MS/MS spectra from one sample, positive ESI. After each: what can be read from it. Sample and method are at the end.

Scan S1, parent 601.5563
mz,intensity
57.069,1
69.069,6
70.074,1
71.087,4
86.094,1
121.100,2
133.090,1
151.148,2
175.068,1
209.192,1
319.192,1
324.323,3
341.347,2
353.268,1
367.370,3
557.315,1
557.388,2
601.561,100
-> Likely formula C37H74N2O2 ([M+Na]+, ion C37H74N2NaO2+). This ion alone may not settle the call. Retention time: 3.4 min.

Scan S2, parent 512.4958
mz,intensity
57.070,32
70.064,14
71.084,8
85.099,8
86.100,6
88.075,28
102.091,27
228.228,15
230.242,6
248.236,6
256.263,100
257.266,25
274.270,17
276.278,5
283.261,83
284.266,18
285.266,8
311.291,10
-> Small ions: 88.075 C4H10NO+, 70.064 C4H8N+, 57.070 C4H9+. Retention time: 3.4 min.

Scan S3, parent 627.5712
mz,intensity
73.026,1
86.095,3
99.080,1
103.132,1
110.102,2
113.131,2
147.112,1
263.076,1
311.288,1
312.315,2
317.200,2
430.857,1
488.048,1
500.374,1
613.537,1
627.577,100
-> Small ions: 113.131 C8H17+, 86.095 C5H12N+. Possible markers: 86.095 (leucine or isoleucine immonium). Retention time: 3.4 min.

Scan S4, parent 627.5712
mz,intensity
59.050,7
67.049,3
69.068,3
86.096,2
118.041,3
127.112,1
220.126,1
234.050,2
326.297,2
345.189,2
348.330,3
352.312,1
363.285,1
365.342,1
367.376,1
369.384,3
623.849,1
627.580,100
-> Small ions: 86.096 C5H12N+, 69.068 C5H9+, 59.050 C3H7O+. Possible markers: 86.096 (leucine or isoleucine immonium). Retention time: 3.4 min.

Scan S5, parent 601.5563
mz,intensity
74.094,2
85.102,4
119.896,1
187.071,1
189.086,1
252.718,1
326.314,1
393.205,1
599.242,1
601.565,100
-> Ion formula C37H74N2NaO2+; adduct and structure open. This ion alone may not settle the call. Retention time: 3.5 min.

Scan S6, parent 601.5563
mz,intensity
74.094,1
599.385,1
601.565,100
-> Ion formula C37H74N2NaO2+; adduct and structure open. This ion alone may not settle the call. Retention time: 3.5 min.

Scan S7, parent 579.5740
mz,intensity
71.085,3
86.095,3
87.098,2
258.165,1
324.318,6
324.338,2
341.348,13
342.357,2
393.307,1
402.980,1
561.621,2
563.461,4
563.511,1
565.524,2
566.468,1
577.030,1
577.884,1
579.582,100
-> Ion formula C37H75N2O2+; adduct and structure open. This scan alone may not settle the call. Retention time: 3.5 min.

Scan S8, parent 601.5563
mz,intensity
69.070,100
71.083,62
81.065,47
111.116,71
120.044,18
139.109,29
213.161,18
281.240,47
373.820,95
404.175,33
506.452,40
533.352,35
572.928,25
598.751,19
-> Tentative composition C37H74N2NaO2+. This ion alone may not settle the call. Retention time: 3.5 min.

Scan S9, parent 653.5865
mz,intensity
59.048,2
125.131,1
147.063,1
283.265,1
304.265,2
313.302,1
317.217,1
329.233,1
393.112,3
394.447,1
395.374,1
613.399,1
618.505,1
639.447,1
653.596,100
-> Small ions: 125.131 C9H17+, 59.048 C3H7O+. Retention time: 3.5 min.

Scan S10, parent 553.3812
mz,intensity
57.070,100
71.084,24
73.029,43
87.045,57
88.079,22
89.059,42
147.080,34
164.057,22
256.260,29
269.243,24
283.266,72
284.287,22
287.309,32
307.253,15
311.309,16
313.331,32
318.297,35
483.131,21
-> Likely vitamin e succinate, Cc1c(C)c2c(c(C)c1OC(=O)CCC(=O)O)CCC(C)(CCCC(C)CCCC(C)CCCC(C)C)O2 or a close isomer (C33H54O5, [M+Na]+). This scan alone may not settle the call. Retention time: 3.5 min.
Chance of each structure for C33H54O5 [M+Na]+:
  0.70 vitamin e succinate, Cc1c(C)c2c(c(C)c1OC(=O)CCC(=O)O)CCC(C)(CCCC(C)CCCC(C)CCCC(C)C)O2
  0.30 not listed

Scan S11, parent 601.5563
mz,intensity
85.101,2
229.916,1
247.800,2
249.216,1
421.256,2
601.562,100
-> Tentative composition C37H74N2NaO2+. This ion alone may not settle the call. Retention time: 3.6 min.

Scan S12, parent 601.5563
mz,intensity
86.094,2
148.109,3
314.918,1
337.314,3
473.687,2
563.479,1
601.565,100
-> Tentative composition C37H74N2NaO2+. This ion alone may not settle the call. Retention time: 3.6 min.

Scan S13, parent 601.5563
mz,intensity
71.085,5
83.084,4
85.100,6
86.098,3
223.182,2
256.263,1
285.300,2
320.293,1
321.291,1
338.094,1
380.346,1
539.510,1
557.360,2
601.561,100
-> Tentative composition C37H74N2NaO2+. This ion alone may not settle the call. Retention time: 3.6 min.

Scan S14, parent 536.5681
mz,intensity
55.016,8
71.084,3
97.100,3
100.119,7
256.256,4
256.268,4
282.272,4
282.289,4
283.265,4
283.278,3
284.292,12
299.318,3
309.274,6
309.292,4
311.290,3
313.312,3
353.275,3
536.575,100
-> Small ions: 97.100 C7H13+, 71.084 C5H11+. Retention time: 3.6 min.

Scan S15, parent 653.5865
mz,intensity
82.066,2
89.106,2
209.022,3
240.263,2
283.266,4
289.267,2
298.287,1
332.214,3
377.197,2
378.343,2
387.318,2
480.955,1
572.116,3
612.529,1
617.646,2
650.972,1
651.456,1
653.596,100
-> Small ions: 89.106 C4H13N2+, 82.066 C5H8N+. Retention time: 3.6 min.

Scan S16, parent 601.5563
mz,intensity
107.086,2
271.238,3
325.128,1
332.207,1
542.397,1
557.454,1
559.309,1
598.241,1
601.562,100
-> Tentative composition C37H74N2NaO2+. This ion alone may not settle the call. Retention time: 3.6 min.

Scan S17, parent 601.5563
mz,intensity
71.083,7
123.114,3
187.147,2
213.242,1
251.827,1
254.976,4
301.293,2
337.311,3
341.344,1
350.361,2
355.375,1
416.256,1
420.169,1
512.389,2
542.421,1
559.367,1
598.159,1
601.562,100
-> Tentative composition C37H74N2NaO2+. This ion alone may not settle the call. Retention time: 3.6 min.

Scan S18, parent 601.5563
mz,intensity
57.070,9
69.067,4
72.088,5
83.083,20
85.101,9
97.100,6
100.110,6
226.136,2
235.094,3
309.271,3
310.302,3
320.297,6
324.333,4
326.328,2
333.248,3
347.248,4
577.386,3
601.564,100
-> Tentative composition C37H74N2NaO2+. This ion alone may not settle the call. Retention time: 3.6 min.

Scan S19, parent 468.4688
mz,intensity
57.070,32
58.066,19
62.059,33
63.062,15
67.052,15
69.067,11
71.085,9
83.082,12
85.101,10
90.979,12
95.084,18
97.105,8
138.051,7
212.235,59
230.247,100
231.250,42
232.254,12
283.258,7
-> Small ions: 62.059 C2H8NO+, 58.066 C3H8N+, 57.070 C4H9+. Retention time: 3.7 min.

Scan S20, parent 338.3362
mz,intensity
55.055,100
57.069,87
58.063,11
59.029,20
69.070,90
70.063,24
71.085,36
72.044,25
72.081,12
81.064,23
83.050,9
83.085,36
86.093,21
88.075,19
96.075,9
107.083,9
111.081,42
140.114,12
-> Main product ions: 69.070 C5H9+, 57.069 C4H9+, 55.055 C4H7+. Likely formula C22H43NO ([M+H]+, ion C22H44NO+). Retention time: 3.7 min.

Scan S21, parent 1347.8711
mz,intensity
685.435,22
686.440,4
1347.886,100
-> Ion formula C84H126NaO8P2+; adduct and structure open. This ion alone may not settle the call. Retention time: 3.8 min.

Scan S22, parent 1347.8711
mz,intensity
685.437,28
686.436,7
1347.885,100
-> Ion formula C84H126NaO8P2+; adduct and structure open. This ion alone may not settle the call. Retention time: 3.8 min.

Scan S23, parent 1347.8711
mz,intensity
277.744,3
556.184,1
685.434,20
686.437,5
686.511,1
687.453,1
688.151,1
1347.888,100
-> Ion formula C84H126NaO8P2+; adduct and structure open. This ion alone may not settle the call. Retention time: 3.8 min.

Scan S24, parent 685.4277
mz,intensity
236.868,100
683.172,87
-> Ion formula C42H63NaO4P+; adduct and structure open. This ion alone may not settle the call. Retention time: 3.8 min.

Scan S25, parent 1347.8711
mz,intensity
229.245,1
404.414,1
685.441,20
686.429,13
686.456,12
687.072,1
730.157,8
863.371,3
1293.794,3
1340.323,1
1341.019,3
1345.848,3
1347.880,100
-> Ion formula C84H126NaO8P2+; adduct and structure open. This ion alone may not settle the call. Retention time: 3.8 min.

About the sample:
Sample origin: Antarctic bacteria
MS platform: Agilent QTOF
Preparation in this study: In situ ethyl acetate extraction of 7-day cultures at 15 °C, dried, resuspended in methanol; 1 µL on Zorbax C8 RRHD column, water/acetonitrile gradient, Agilent QTOF MS/MS at 20 eV.
This injection: medium: ISP2; treatment: sodium nitroprusside (SNP)
Title: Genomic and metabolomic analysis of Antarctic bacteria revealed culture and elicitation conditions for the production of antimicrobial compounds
Tags: Metabolome, Antarctic, Bacteria
